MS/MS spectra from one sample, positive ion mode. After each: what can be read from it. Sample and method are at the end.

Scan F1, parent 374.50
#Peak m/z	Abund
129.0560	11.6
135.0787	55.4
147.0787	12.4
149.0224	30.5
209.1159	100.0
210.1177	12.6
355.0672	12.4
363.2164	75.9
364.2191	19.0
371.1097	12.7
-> Likely siloxane background ion. A better scan would help confirm this. Observed at 11.2 min.

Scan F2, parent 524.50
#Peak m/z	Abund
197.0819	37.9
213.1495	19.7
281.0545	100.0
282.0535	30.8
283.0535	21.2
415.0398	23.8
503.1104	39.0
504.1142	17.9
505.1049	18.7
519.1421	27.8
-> Likely siloxane background ion. Observed at 11.2 min.

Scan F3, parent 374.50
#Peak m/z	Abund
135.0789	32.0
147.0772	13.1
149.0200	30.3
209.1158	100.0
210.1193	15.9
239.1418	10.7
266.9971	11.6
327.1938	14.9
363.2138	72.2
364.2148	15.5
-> Likely siloxane background ion. A better scan would help confirm this. Observed at 11.2 min.

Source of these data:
Sample origin: Homo sapiens
Mass spectrometer: TripleTOF 5600+
Clinical group: NASH without carcinoma
Method: SWATH positive mode
Material: serum
Title: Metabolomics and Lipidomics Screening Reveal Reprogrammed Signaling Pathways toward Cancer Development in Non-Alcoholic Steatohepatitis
Keywords: NASH, HCC, Cancer, Metabolomics
